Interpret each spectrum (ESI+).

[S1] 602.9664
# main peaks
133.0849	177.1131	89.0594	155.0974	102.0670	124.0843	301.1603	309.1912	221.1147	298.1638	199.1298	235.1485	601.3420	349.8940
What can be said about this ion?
Low-mass fragments fit 89.0594 C4H9O2+. Possible markers: 89.0594 (polyethylene glycol unit). tR 4.3 min.

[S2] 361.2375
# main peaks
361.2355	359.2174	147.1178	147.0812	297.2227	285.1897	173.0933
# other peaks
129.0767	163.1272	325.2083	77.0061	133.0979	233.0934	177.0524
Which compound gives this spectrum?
The ion is C22H33O4+. This scan alone may not settle the call. tR 4.3 min.

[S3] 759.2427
# main peaks
391.1145	392.1136 [C28H17NaO+•]
# other peaks
577.3955	757.3892	177.0525 [C8H10NaO3+]	245.0840	395.0469	173.1158 [C9H17O3+]	409.1213	393.9938	659.3973	109.0758	410.0921	343.1781
Which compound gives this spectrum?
The ion is C42H40NaO12+. This scan alone may not settle the call. (p = 0.94). tR 5.1 min.

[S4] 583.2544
# main peaks
583.2538 [precursor]	297.1227 [C17H17N2O3+]	89.0581	298.1281	133.0834	239.1175 [C15H15N2O+]	102.0661 [C3H8N3O+]	87.0439 [C4H7O2+]	523.3145	211.0852 [C13H11N2O+]
# other peaks
131.0716 [C9H9N+•]	195.0902 [C13H11N2+]	237.0984 [C10H13N4O3+]	124.0776
What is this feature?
Best ion formula, uncertain: C33H35N4O6+. (p = 0.70). tR 4.8 min.

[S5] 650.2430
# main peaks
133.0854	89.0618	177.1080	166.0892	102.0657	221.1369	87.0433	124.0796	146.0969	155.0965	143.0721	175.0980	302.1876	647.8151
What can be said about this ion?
Low-mass fragments fit 146.0969 C10H12N+, 87.0433 C4H7O2+. tR 4.5 min.

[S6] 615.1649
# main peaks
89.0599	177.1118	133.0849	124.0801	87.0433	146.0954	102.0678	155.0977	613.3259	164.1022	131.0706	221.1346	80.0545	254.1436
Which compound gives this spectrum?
Low-mass fragments fit 146.0954 C10H12N+, 131.0706 C6H11O3+, 89.0599 C4H9O2+, 87.0433 C4H7O2+. Possible markers: 89.0599 (polyethylene glycol unit). tR 4.3 min.

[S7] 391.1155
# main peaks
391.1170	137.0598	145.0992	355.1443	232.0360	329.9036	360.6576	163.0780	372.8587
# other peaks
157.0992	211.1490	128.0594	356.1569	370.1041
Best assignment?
Best ion formula, uncertain: C21H20NaO6+. tR 4.2 min.

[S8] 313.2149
# main peaks
121.0648 [C8H9O+]	313.2160 [precursor]	295.2059 [C21H27O+ (H2O lost)]	147.0825	91.0531 [C7H7+]	133.0984	107.0863	161.0927
# other peaks
159.1193	179.1466	295.1762	135.1172 [C10H15+]	135.0784	122.0677
Which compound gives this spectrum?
The ion is C21H29O2+. This scan alone may not settle the call. (p = 0.96). tR 5.2 min.
Ranked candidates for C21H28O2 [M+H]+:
Delta(1)-progesterone, CC(=O)C1CCC2C3CCC4=CC(=O)C=CC4(C)C3CCC12C (22%)
COc1ccc2c(c1)CCC1C2CCC2(C)C(O)C3CCC12C3 (16%)
C=CC1(O)CCC2C3CCc4cc(OC)ccc4C3CCC21C (10%)
CC(=O)C1CCC2C3CCc4ccc(O)c(C)c4C3CCC12C (6%)
none of these (46%)

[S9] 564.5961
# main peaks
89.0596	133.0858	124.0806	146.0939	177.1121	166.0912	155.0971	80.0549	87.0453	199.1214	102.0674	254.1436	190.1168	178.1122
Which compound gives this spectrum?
Low-mass fragments fit 89.0596 C4H9O2+. Possible markers: 89.0596 (polyethylene glycol unit). tR 4.1 min.

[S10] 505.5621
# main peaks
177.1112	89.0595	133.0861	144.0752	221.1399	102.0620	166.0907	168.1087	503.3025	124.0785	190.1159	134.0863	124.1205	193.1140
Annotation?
Low-mass fragments fit 89.0595 C4H9O2+. Possible markers: 89.0595 (polyethylene glycol unit). tR 4.0 min.

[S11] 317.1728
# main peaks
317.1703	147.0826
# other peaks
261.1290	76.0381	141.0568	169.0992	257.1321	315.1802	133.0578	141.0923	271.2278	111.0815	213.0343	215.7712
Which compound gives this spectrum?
Best ion formula, uncertain: C17H26NaO4+. This scan alone may not settle the call. tR 4.7 min.

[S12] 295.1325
# main peaks
295.1326 [precursor]	121.0649 [C8H9O+]	149.0595 [C9H9O2+]	147.0808 [C10H11O+]	107.0487 [C7H7O+]
# other peaks
173.0593 [C11H9O2+]	171.0819	148.0849
Which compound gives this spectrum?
Likely formula C19H18O3 ([M+H]+, ion C19H19O3+). (p = 0.71). tR 4.4 min.

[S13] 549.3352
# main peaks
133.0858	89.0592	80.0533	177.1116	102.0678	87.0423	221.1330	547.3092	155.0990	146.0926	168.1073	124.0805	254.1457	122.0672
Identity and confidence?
Low-mass fragments fit 89.0592 C4H9O2+. Possible markers: 89.0592 (polyethylene glycol unit). tR 4.1 min.

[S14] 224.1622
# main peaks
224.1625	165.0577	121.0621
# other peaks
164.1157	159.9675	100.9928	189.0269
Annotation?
The ion is C11H23NNaO2+. Another ion of the same compound would help confirm this. tR 4.4 min.

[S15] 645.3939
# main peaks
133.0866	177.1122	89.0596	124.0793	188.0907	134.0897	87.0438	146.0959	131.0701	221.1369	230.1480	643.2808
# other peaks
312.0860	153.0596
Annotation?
Low-mass fragments fit 146.0959 C10H12N+, 89.0596 C4H9O2+, 87.0438 C4H7O2+. Possible markers: 89.0596 (polyethylene glycol unit). tR 4.4 min.

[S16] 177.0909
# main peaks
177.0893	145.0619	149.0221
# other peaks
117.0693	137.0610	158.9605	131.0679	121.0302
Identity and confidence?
Best ion formula, uncertain: C11H13O2+. The call may need more than this one scan. tR 4.7 min.

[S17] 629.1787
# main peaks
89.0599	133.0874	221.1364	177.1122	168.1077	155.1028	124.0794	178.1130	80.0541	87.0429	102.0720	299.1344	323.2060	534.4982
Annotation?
Low-mass fragments fit 89.0599 C4H9O2+, 87.0429 C4H7O2+. Possible markers: 89.0599 (polyethylene glycol unit). tR 4.3 min.

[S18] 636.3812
# main peaks
133.0853	89.0596 [C4H9O2+]	177.1142	221.1420	124.0800	87.0430 [C4H7O2+]	199.1263	155.0978	80.0546	102.0669	243.1565	173.0803 [C8H13O4+]	107.0694 [C4H11O3+]	131.0723
Best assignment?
Best ion formula, uncertain: C27H58NO15+. The call may need more than this one scan. (p = 0.55). tR 4.0 min.

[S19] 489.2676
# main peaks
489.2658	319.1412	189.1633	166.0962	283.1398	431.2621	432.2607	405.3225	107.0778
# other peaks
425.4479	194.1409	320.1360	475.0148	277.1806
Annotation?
Best ion formula, uncertain: C22H42NaO10+. This scan alone may not settle the call. tR 5.0 min.

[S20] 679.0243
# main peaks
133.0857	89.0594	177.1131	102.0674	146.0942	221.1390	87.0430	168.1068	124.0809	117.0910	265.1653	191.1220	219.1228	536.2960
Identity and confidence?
Low-mass fragments fit 117.0910 C6H13O2+, 89.0594 C4H9O2+, 87.0430 C4H7O2+. Possible markers: 89.0594 (polyethylene glycol unit). tR 4.8 min.

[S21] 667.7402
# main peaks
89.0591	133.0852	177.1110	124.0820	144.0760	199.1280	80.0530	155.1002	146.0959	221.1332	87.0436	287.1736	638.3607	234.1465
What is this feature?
Low-mass fragments fit 146.0959 C10H12N+, 144.0760 C5H10N3O2+, 89.0591 C4H9O2+, 87.0436 C4H7O2+. Possible markers: 89.0591 (polyethylene glycol unit). tR 4.0 min.

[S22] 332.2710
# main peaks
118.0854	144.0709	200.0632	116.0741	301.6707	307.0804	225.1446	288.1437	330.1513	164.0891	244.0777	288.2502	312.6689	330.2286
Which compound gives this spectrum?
Low-mass fragments fit 118.0854 C5H12NO2+. tR 4.7 min.

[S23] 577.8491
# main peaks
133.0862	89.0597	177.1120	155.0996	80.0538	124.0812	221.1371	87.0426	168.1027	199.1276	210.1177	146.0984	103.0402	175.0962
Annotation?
Low-mass fragments fit 89.0597 C4H9O2+. Possible markers: 89.0597 (polyethylene glycol unit). tR 4.1 min.

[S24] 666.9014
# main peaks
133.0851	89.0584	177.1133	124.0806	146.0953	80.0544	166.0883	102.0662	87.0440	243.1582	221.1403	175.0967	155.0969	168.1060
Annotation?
Low-mass fragments fit 146.0953 C10H12N+, 87.0440 C4H7O2+. tR 4.5 min.

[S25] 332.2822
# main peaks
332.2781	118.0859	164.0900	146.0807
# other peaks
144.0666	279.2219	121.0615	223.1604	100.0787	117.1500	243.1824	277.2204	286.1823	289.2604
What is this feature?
Low-mass fragments fit 118.0859 C5H12NO2+. tR 4.7 min.

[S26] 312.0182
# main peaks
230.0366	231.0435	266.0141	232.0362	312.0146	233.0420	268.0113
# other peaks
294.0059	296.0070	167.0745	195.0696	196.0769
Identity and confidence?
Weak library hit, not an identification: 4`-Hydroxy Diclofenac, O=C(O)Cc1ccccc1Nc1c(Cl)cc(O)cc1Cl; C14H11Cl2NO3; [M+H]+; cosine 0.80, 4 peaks. tR 4.5 min.

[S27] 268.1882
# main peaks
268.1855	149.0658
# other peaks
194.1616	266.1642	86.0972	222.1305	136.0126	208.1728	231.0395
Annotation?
The ion is C13H27NNaO3+. Another ion of the same compound would help confirm this. tR 4.5 min.

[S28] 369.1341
# main peaks
177.0542 [C10H9O3+]	145.0295	178.0559
# other peaks
149.0600 [C9H9O2+]	369.1354 [precursor]	117.0325 [C8H5O+]	137.0600 [C8H9O2+]	161.0572	245.0888
Identity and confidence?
Likely formula C21H20O6 ([M+H]+, ion C21H21O6+). This scan alone may not settle the call. (p = 0.85). tR 4.1 min.

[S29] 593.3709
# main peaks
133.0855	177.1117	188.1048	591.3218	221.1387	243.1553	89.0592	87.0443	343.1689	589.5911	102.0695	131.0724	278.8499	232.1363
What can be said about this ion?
Low-mass fragments fit 89.0592 C4H9O2+, 87.0443 C4H7O2+. Possible markers: 89.0592 (polyethylene glycol unit). tR 4.2 min.

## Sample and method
Organism or sample type: Homo sapiens
Acquired on: maXis
Study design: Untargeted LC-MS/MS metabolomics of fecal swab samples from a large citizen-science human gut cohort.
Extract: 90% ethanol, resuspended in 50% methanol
Clinical group: unhealthy (not otherwise specified)
Material: feces
Dataset: AmericanGut3K dataset
